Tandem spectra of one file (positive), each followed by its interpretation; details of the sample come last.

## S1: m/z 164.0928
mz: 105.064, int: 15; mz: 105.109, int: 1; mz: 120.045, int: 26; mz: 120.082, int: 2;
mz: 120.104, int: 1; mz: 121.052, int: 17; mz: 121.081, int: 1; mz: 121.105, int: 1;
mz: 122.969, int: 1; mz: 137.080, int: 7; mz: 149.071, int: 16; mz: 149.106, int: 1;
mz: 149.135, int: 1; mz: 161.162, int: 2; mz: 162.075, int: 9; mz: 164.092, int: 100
The ion is C7H10N5+. RT 0.6 min.

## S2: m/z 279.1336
mz: 147.091, int: 100 C9H11N2+; mz: 147.125, int: 7; mz: 147.152, int: 2; mz: 148.093, int: 12;
mz: 151.108, int: 2; mz: 219.211, int: 2; mz: 279.131, int: 25 C14H19N2O4+ precursor
Likely alpha-ribazole, Cc1cc2ncn(C3OC(CO)C(O)C3O)c2cc1C (C14H18N2O4, [M+H]+). Likely class: Nucleoside and nucleotide analogues. Estimated probability 0.80. RT 1.7 min.
Ranked candidates for C14H18N2O4 [M+H]+: 0.80 alpha-ribazole, Cc1cc2ncn(C3OC(CO)C(O)C3O)c2cc1C; 0.20 none of these

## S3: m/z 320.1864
mz: 171.112, int: 4; mz: 171.128, int: 2; mz: 215.130, int: 6; mz: 232.165, int: 15;
mz: 232.180, int: 6; mz: 256.168, int: 8 C17H22NO+ (CH2O2 + H2O lost); mz: 274.181, int: 61 C17H24NO2+ (CH2O2 lost); mz: 274.749, int: 5;
mz: 275.184, int: 24; mz: 284.162, int: 14 C18H22NO2+ (2 H2O lost); mz: 302.175, int: 100 C18H24NO3+ (H2O lost); mz: 303.177, int: 15;
mz: 303.792, int: 3
C18H26NO4+; most likely C18H25NO4 as [M+H]+. No structure assigned. Estimated probability 0.86. RT 3.0 min.
Ranked candidates for C18H25NO4 [M+H]+: 0.42 Camporidine B, CCCCCCC1CN(O)C2C=CC(=CC=CC(=O)O)C23OC13; 0.58 none of these

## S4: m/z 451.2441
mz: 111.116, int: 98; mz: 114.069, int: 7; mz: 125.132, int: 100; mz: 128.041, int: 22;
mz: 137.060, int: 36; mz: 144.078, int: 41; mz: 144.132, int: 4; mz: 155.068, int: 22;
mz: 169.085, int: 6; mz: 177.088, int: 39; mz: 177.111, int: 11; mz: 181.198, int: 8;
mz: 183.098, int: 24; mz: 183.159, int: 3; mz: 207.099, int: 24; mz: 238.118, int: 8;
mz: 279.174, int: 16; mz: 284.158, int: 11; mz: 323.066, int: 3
By mass alone: 125.132 C9H17+, 111.116 C8H15+. Formula: undetermined. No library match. RT 3.0 min.

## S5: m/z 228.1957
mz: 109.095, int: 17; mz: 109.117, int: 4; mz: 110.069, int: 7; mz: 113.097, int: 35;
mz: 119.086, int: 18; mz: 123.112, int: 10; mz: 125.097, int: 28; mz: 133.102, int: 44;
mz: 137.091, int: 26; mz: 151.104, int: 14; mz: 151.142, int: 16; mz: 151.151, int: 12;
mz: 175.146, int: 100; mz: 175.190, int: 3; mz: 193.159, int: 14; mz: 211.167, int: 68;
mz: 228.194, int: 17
The ion is C13H26NO2+. RT 3.1 min.

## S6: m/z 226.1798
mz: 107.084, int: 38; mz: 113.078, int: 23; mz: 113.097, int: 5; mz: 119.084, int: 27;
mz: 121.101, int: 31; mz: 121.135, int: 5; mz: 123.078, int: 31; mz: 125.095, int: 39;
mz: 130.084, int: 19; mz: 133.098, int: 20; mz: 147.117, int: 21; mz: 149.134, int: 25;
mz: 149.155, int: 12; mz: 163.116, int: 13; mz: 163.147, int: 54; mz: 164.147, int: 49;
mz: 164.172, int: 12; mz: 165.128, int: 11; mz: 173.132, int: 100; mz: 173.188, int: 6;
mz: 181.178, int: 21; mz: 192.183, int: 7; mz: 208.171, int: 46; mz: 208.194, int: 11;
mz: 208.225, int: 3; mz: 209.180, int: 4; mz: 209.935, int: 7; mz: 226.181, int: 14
Best ion formula, uncertain: C13H24NO2+. RT 5.4 min.

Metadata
Species: Salinispora pacifica
MS platform: 6520 Quadrupole Time-of-Flight LC/MS
Sample: strain: CNY_498; setting: isolation site: Puerto Vallarta; medium: A1 medium; time: day 7; extract: ethyl acetate
Dataset: Salinispora chemotyping project
Tags: salinispora
